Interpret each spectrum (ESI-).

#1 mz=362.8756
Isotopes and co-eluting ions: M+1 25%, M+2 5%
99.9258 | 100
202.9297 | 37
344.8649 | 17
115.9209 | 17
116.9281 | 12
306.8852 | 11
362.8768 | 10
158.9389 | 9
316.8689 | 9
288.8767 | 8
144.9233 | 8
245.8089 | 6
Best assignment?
Reads as inorganic or metal-containing ion. tR 1.5 min. Energy setting: 57.

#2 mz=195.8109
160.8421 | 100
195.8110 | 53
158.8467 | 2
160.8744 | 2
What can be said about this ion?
Reads as inorganic or metal-containing ion. This scan alone may not settle the call. tR 1.3 min. Energy setting: 57.

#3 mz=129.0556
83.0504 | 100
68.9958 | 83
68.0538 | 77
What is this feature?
Composition C6H9O3-; not identified further. tR 1.3 min. Energy setting: 57.

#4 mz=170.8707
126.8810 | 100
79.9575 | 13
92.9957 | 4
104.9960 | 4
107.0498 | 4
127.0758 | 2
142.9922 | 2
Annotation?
Reads as inorganic or metal-containing ion. tR 1.4 min. Energy setting: 57.

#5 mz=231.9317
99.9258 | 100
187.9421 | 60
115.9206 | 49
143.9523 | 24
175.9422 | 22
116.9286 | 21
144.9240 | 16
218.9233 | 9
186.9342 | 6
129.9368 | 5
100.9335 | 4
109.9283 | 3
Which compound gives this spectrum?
Reads as inorganic or metal-containing ion. tR 1.4 min. Energy setting: 57.

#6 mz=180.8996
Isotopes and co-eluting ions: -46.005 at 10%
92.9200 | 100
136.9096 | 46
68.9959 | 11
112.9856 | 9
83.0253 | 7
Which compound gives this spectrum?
Reads as inorganic or metal-containing ion. tR 1.4 min. Energy setting: 57.

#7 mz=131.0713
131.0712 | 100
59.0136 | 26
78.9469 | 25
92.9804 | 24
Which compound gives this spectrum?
Composition C6H11O3-; not identified further. tR 1.3 min. Energy setting: 57.

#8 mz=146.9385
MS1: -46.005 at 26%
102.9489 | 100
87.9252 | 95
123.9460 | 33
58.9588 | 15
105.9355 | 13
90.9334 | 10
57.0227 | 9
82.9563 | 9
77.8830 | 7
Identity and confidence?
Reads as inorganic or metal-containing ion. tR 1.3 min. Energy setting: 57.

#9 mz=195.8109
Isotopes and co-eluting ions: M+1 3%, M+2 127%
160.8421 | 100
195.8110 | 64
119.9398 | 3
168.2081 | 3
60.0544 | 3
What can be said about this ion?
Reads as inorganic or metal-containing ion. tR 1.5 min. Energy setting: 57.

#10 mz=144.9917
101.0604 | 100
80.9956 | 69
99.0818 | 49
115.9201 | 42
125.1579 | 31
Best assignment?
Ion formula probably C3HF4O2-. Much of the strong signal is not assigned to this ion. tR 1.4 min. Energy setting: 57.

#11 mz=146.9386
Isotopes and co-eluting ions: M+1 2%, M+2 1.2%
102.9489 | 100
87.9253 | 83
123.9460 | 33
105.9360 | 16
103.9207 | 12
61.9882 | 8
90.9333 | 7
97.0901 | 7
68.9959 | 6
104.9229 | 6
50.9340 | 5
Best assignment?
Reads as inorganic or metal-containing ion. tR 1.4 min. Energy setting: 57.

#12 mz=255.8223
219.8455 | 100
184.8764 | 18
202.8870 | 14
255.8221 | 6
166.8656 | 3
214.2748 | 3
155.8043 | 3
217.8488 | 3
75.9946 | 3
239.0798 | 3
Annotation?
Reads as inorganic or metal-containing ion. tR 1.5 min. Energy setting: 57.

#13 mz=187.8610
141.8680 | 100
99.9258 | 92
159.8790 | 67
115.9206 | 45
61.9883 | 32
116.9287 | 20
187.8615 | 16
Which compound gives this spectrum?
Reads as inorganic or metal-containing ion. The spectrum may be mixed. tR 1.5 min. Energy setting: 57.

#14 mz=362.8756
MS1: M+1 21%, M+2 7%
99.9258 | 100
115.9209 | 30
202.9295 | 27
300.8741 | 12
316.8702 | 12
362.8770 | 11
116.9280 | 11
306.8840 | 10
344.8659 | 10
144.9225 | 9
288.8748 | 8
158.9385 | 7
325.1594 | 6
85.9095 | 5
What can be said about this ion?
Reads as inorganic or metal-containing ion. tR 1.4 min. Energy setting: 57.

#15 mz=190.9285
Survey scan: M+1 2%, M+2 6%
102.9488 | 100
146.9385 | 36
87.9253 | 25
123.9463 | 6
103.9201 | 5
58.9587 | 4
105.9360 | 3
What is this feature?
Reads as inorganic or metal-containing ion. tR 1.4 min. Energy setting: 57.

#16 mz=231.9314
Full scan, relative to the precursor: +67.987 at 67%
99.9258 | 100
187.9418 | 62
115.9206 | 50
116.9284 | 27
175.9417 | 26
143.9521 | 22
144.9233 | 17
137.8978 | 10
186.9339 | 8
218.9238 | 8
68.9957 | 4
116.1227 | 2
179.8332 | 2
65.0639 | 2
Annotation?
Reads as inorganic or metal-containing ion. tR 1.3 min. Energy setting: 57.

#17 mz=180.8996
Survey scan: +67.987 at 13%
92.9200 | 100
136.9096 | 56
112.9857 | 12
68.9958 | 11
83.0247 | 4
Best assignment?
Reads as inorganic or metal-containing ion. tR 1.5 min. Energy setting: 57.

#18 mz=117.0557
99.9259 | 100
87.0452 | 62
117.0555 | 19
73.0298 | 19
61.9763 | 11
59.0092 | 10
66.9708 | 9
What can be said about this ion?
Composition C5H9O3-; not identified further. tR 1.4 min. Energy setting: 57.

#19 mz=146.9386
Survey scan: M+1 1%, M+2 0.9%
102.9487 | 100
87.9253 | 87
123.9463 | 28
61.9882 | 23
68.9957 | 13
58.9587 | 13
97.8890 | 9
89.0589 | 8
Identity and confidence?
Likely iron adduct ion: FeC2H3O4-. tR 1.5 min. Energy setting: 57.

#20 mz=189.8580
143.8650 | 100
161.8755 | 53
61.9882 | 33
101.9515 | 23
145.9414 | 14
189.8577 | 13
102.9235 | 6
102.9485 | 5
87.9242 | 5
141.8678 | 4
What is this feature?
Reads as inorganic or metal-containing ion. tR 1.5 min. Energy setting: 57.

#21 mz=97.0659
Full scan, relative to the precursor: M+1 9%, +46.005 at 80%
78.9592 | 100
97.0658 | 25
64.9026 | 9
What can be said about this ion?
Composition C6H9O-; not identified further. This scan alone may not settle the call. Much of the strong signal is not assigned to this ion. tR 1.5 min. Energy setting: 57.

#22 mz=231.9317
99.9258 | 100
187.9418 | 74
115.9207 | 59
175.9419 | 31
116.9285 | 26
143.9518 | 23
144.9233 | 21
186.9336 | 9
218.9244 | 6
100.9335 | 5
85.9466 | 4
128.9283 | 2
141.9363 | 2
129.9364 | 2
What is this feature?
Reads as inorganic or metal-containing ion. tR 1.5 min. Energy setting: 57.

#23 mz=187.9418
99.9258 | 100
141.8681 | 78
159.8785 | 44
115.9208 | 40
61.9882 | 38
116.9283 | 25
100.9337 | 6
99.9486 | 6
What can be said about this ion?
Reads as inorganic or metal-containing ion. tR 1.5 min. Energy setting: 57.

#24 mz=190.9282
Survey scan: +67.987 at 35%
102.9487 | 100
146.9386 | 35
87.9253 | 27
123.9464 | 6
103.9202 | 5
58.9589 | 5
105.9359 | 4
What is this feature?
Reads as inorganic or metal-containing ion. tR 1.3 min. Energy setting: 57.

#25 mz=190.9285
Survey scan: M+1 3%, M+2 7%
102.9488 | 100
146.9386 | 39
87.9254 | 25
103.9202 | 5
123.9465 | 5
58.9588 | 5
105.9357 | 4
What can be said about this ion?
Reads as inorganic or metal-containing ion. tR 1.5 min. Energy setting: 57.

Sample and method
Organism: Homo sapiens
Instrument: Thermo Q Exactive HF hybrid Orbitrap
Run details: strain: A549; treatment: mock infection (DMEM only); material: A549 cells; time: 4 days; genotype: Human
Title: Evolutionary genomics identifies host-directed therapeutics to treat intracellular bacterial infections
